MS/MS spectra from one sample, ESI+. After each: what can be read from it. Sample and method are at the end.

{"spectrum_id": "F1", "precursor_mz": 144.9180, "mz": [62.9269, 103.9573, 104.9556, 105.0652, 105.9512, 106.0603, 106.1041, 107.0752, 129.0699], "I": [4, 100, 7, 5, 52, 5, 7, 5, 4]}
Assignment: Reads as inorganic or metal-containing ion. tR 454 s.

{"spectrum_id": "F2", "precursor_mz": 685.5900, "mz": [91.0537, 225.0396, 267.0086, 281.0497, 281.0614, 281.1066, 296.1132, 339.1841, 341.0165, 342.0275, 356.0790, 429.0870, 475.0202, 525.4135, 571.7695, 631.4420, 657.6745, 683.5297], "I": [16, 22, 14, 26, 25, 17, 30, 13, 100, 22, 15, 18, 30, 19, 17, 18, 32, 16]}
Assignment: No annotation. tR 450 s.

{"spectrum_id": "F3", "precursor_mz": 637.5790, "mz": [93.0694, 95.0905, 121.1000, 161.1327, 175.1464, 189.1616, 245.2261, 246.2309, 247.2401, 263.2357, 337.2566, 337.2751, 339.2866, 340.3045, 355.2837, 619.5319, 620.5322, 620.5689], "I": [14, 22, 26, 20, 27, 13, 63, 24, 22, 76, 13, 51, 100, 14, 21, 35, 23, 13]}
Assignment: Best ion formula, uncertain: C40H77O5+. tR 458 s.

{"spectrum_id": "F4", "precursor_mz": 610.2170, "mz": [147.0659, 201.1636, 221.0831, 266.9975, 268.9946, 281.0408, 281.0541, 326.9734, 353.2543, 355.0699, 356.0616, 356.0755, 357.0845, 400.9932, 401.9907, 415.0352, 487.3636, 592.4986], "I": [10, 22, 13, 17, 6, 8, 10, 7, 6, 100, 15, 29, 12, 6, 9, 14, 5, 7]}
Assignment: Reads as siloxane background ion. This scan alone may not settle the call. tR 457 s.

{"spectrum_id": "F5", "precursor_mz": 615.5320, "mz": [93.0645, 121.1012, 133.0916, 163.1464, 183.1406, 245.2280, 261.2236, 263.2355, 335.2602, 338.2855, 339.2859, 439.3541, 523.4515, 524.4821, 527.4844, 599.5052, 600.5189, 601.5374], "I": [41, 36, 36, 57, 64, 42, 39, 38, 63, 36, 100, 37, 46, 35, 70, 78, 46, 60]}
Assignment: Unknown. tR 458 s.

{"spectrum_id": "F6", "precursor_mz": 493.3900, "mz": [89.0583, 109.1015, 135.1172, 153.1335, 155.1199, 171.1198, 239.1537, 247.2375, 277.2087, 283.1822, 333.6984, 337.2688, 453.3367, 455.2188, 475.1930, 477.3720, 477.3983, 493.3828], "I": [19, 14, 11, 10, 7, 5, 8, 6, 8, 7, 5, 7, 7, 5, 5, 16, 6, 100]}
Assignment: Tentative formulas, best first: C31H49N4O+ (46% of fragment height). tR 457 s.

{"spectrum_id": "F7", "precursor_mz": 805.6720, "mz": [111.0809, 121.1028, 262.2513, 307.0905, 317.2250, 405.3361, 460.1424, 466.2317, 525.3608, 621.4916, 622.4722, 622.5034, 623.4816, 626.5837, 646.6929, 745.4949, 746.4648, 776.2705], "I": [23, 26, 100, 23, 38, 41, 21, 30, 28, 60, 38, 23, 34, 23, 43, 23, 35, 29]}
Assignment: Best ion formula, uncertain: C53H89O5+. tR 453 s.

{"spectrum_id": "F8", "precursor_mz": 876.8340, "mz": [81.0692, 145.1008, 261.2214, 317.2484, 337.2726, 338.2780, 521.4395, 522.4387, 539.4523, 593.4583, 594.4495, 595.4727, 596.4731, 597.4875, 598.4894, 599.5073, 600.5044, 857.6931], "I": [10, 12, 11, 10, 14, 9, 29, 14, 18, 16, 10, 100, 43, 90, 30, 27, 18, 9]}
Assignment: Unknown. tR 453 s.

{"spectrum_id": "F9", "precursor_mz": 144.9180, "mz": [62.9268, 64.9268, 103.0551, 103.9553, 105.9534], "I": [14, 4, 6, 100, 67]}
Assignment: Reads as inorganic or metal-containing ion. tR 454 s.

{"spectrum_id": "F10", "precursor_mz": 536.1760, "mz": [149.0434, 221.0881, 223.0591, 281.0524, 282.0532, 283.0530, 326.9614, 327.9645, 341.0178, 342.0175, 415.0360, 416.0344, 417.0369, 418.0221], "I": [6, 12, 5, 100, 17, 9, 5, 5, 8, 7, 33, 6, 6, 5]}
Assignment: Reads as siloxane background ion. tR 452 s.

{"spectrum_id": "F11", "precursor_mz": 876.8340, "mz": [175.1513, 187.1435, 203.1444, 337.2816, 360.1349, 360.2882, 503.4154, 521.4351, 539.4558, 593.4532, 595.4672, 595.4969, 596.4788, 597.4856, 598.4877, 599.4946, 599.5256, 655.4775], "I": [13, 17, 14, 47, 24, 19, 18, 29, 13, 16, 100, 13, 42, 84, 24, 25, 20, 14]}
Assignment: No annotation. tR 453 s.

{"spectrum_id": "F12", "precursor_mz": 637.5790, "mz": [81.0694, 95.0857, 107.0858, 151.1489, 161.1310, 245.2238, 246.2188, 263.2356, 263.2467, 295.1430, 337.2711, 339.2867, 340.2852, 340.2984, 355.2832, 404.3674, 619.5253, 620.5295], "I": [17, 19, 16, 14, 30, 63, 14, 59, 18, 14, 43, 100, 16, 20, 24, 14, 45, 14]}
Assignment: Best ion formula, uncertain: C40H77O5+. tR 459 s.

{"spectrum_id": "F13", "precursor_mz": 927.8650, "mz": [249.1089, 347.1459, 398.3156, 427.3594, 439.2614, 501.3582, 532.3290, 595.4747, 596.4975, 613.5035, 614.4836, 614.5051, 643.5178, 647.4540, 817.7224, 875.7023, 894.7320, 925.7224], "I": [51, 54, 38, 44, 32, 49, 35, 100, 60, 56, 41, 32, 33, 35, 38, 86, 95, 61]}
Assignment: No confident match or formula. tR 455 s.

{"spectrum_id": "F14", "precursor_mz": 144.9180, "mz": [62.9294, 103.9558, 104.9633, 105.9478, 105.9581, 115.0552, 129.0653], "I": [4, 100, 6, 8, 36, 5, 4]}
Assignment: Reads as inorganic or metal-containing ion. tR 455 s.

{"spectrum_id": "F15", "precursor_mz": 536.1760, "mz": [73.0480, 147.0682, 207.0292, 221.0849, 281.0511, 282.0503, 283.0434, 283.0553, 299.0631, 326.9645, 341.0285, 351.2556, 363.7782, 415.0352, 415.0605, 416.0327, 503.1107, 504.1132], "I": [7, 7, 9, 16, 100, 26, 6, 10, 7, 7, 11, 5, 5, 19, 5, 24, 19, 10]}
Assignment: Reads as siloxane background ion. tR 452 s.

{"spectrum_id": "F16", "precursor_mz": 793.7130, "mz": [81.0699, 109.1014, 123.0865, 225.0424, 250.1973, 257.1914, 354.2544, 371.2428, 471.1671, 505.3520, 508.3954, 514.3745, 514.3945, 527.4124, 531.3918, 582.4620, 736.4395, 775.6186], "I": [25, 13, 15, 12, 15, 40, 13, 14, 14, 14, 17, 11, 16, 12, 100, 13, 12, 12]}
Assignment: Not annotated. tR 450 s.

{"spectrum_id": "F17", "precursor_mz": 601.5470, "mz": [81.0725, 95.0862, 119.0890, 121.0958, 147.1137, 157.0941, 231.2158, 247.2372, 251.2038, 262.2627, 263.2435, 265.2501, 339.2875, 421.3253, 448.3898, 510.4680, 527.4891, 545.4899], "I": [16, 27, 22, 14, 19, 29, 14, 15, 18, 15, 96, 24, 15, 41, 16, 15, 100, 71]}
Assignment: No annotation. tR 450 s.

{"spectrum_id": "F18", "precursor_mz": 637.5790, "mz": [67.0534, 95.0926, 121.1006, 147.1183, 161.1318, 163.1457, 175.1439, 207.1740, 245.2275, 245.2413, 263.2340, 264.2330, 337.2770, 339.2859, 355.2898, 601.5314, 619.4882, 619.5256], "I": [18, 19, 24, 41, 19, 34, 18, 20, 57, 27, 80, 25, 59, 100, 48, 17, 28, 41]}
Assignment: Best ion formula, uncertain: C40H77O5+. tR 457 s.

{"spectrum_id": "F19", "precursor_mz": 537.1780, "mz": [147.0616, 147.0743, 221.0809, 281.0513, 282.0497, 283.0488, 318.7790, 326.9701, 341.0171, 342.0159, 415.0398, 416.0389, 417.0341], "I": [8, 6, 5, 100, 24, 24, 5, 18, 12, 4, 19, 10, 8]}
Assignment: Reads as siloxane background ion. tR 457 s.

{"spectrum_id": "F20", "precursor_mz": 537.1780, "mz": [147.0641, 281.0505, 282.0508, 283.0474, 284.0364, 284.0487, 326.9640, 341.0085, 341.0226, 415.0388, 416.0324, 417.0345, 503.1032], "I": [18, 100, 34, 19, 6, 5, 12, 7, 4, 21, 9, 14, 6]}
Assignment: Reads as siloxane background ion. tR 456 s.

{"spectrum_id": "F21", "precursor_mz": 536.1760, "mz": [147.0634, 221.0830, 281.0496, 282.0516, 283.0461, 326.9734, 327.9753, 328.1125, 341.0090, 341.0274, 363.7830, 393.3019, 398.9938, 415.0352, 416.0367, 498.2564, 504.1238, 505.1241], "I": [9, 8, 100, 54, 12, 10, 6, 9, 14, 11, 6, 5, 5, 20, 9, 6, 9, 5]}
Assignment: Reads as siloxane background ion. tR 451 s.

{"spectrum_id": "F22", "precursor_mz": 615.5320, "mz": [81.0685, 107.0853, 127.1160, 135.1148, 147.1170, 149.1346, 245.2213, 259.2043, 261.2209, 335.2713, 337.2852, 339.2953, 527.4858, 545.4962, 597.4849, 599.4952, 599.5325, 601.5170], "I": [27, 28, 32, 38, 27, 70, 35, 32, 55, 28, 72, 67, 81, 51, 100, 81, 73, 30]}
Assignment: Unassigned. tR 457 s.

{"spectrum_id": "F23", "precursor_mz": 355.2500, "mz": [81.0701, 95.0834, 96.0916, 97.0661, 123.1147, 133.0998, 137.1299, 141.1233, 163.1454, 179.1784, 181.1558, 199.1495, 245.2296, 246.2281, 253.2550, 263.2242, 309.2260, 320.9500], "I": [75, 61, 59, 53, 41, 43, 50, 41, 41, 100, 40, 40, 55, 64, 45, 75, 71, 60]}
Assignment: Not annotated. tR 452 s.

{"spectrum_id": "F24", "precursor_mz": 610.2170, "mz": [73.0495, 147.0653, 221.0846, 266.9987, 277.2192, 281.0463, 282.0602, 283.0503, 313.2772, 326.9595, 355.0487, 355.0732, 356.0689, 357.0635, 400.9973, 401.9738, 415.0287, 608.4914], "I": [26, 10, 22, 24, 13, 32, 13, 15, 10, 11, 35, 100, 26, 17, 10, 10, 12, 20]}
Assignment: Reads as siloxane background ion. This scan alone may not settle the call. tR 456 s.

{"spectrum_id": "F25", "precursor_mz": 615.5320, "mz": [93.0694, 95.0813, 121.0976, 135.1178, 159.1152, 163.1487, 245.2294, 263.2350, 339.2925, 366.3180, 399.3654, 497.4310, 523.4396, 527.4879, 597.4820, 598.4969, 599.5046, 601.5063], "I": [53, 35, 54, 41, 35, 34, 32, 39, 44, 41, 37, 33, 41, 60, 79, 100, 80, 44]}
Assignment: Unknown. tR 459 s.

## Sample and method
Study organism: Lecanicillium psalliotae
Instrument: Xevo TQ MS
Strain: H35
Title: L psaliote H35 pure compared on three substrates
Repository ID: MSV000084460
